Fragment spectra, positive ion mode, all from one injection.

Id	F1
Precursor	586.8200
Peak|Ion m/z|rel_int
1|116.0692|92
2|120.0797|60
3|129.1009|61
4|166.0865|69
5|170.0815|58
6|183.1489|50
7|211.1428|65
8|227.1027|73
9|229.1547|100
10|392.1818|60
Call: By mass alone: 116.0692 C5H10NO2+. No formula scored well. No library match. RT = 6.4 min

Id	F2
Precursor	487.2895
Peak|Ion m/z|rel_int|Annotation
1|116.0687|29|C5H10NO2+
2|128.0690|50|C6H10NO2+
3|129.1012|60|C6H13N2O+
4|170.0804|24|C8H12NO3+
5|188.1428|21|C13H18N+
6|210.2211|24|C14H28N+
7|215.1378|71|C10H19N2O3+
8|229.1539|100|
9|273.1601|19|C16H21N2O2+
10|374.2104|20|C25H28NO2+
Call: Likely formula C26H38N4O5 ([M+H]+, ion C26H39N4O5+). A better scan would help confirm this. (p = 0.72). RT = 6.4 min

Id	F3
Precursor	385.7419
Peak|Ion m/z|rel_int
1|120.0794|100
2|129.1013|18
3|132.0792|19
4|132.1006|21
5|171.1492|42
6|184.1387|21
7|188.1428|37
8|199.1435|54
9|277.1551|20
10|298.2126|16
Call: By mass alone: 171.1492 C9H19N2O+. No formula scored well. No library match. RT = 6.4 min

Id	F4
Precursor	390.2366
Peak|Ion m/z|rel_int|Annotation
1|120.0792|87|C8H10N+
2|129.1008|87|C6H13N2O+
3|130.0631|33|C9H8N+
4|132.0793|63|C9H10N+
5|171.1493|29|C9H19N2O+
6|188.1430|100|C13H18N+
7|229.1546|33|
8|245.1637|34|C15H21N2O+
9|273.1590|29|C16H21N2O2+
10|277.1524|47|C15H21N2O3+
Call: Best ion formula, uncertain: C21H32N3O4+. (p = 0.51). RT = 6.4 min

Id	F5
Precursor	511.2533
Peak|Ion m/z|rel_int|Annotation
1|116.0683|33|
2|120.0792|19|C8H10N+
3|128.0697|36|C6H10NO2+
4|129.1013|52|C6H13N2O+
5|170.0806|30|C8H12NO3+
6|227.1182|39|C14H15N2O+
7|229.1552|37|C16H21O+
8|255.1129|100|
9|283.1090|24|
10|355.9714|20|
Call: Likely formula C27H34N4O6 ([M+H]+, ion C27H35N4O6+). A better scan would help confirm this. (p = 0.90). RT = 6.5 min

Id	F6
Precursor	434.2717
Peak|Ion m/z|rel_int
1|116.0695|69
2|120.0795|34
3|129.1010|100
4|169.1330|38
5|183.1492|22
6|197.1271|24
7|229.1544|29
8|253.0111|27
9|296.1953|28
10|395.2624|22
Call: By mass alone: 116.0695 C5H10NO2+. No formula scored well. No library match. RT = 6.6 min

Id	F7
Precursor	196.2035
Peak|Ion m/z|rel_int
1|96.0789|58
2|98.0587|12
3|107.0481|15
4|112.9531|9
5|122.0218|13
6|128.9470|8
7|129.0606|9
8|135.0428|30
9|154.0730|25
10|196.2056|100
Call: No formula scored well. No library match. RT = 6.7 min

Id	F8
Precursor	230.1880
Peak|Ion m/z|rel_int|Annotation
1|96.0789|13|C6H10N+
2|97.0855|2|
3|98.0944|2|C6H12N+
4|105.0678|2|C8H9+
5|110.0947|4|C7H12N+
6|117.0685|3|C9H9+
7|131.0841|3|C10H11+
8|145.0997|1|C11H13+
9|228.1737|1|
10|230.1900|100|precursor
Call: Best ion formula, uncertain: C16H24N+. (p = 0.74). RT = 6.9 min

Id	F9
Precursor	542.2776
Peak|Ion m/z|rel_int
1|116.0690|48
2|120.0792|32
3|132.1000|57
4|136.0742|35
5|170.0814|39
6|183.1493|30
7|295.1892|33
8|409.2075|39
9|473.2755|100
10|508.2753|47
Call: By mass alone: 116.0690 C5H10NO2+. No formula scored well. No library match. RT = 6.9 min

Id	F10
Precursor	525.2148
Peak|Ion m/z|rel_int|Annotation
1|116.0686|40|C5H10NO2+
2|128.0689|71|C6H10NO2+
3|129.1007|36|C6H13N2O+
4|144.0797|100|C10H10N+
5|170.0804|97|C8H12NO3+
6|188.0910|42|C8H14NO4+
7|195.0582|42|C9H11N2OS+
8|229.1540|27|
9|338.1314|60|C19H20N3OS+
10|525.2156|73|precursor
Call: Likely formula C27H32N4O5S ([M+H]+, ion C27H33N4O5S+). (p = 0.75). RT = 7.1 min

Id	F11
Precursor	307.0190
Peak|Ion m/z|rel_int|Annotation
1|98.0043|11|C4H4NS+
2|100.9497|12|C3HS2+
3|104.9990|13|C3H5O2S+
4|129.1009|16|
5|141.9768|19|C5H4NS2+
6|144.0794|13|C10H10N+
7|203.0270|100|
8|219.9886|89|C10H6NOS2+
9|261.0146|92|C12H9N2OS2+
10|307.0205|44|precursor
Call: [M+H]+ of C13H10N2O3S2; best candidate, uncertain: O=C(O)C1CSC(c2csc(-c3ccccc3O)n2)=N1. (p = 0.68). RT = 7.1 min.
Ranked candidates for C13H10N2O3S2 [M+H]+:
- O=C(O)C1CSC(c2csc(-c3ccccc3O)n2)=N1, p=0.68
- something else, p=0.32

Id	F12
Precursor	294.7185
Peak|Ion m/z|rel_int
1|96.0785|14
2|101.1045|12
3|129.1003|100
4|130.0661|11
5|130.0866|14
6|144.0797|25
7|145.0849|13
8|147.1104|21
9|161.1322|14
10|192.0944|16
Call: No formula scored well. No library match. RT = 7.1 min

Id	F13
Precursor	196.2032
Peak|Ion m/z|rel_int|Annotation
1|95.0845|1|C7H11+
2|96.0790|15|C6H10N+
3|97.0874|2|
4|98.0945|3|C6H12N+
5|107.0456|1|
6|108.0670|1|
7|110.0952|5|C7H12N+
8|111.0994|1|
9|117.9332|1|
10|196.2057|100|precursor
Call: Best ion formula, uncertain: C13H26N+. (p = 0.66). RT = 7.2 min.
Ranked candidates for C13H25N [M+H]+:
- CCCCCCCCC1=NCCCC1 (in silico), p=0.11
- 5-nonyl-3,4-dihydro-2H-pyrrole, CCCCCCCCCC1=NCCC1, p=0.09
- something else, p=0.80

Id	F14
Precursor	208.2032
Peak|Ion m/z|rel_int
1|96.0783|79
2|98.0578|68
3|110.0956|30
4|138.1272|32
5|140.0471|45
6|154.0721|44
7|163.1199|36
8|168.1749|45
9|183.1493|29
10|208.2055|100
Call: Composition C14H26N+; not identified further. A better scan would help confirm this. Some main peaks are unassigned, so the spectrum may be mixed. RT = 7.2 min

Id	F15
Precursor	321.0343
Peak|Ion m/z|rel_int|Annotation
1|118.0637|9|C8H8N+
2|202.0195|17|
3|217.0428|55|
4|218.0455|12|
5|234.0038|100|C11H8NOS2+
6|235.0069|14|
7|235.9991|9|
8|260.0071|15|
9|275.0302|36|C13H11N2OS2+
10|321.0359|34|precursor
Call: Likely formula C14H12N2O3S2 ([M+H]+, ion C14H13N2O3S2+). (p = 0.79). RT = 7.3 min.
Ranked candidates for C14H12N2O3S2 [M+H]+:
- COc1ccccc1-c1nc(C2=NC(C(=O)O)CS2)cs1 (in silico), p=0.13
- something else, p=0.87

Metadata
Sample origin: Xenorhabdus
Mass spectrometer: impact
Preparation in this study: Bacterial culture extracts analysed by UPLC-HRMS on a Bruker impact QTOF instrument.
Study: Xenorhabdus Photorhabdus GoetheUni
Repository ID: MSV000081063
